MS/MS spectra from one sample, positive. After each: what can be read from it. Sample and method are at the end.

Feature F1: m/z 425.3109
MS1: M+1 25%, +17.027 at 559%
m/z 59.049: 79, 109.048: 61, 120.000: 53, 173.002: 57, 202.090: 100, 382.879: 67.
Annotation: Best ion formula, uncertain: C21H45O8+. This scan alone may not settle the call. RT = 2.3 min Energy setting: 23.

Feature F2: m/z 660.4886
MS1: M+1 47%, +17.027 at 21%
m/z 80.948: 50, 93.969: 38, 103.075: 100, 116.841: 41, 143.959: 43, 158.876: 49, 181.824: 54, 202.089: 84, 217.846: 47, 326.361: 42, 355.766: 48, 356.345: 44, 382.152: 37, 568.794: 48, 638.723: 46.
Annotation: Composition C32H70NO12+; not identified further. This scan alone may not settle the call. Much of the strong signal is not assigned to this ion. RT = 2.3 min Energy setting: 23.

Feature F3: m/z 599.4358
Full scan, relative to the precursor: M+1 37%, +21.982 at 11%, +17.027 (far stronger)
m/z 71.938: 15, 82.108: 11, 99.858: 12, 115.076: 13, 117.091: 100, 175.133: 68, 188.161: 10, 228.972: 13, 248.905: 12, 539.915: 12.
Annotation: [M+H]+ of C30H62O11, probably PPG (10), CC(O)COC(C)COC(C)COC(C)COC(C)COC(C)COC(C)COC(C)COC(C)COC(C)CO. Class: Organooxygen compounds. This scan alone may not settle the call. RT = 2.3 min Energy setting: 23.
Peak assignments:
  115.076: C6H11O2+
  117.091: C6H13O2+
  175.133: C9H19O3+
Ranked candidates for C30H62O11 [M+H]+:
  PPG (10), CC(O)COC(C)COC(C)COC(C)COC(C)COC(C)COC(C)COC(C)COC(C)COC(C)CO, p=0.76
  CC(O)COC(C)COC(C)COC(C)COC(C)COCC(C)OCC(C)OCC(C)OCC(C)OCC(C)O, p=0.11
  none of these, p=0.13

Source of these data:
Species: Homo sapiens
Acquired on: Thermo Orbitrap Exploris 240
This injection: treatment: mock infection; material: cultured fibroblast cells; strain: HFF-hTERT fibroblasts; time: 24 hours post infection; sample source: Primary human fibroblast cells (HFF)
Dataset: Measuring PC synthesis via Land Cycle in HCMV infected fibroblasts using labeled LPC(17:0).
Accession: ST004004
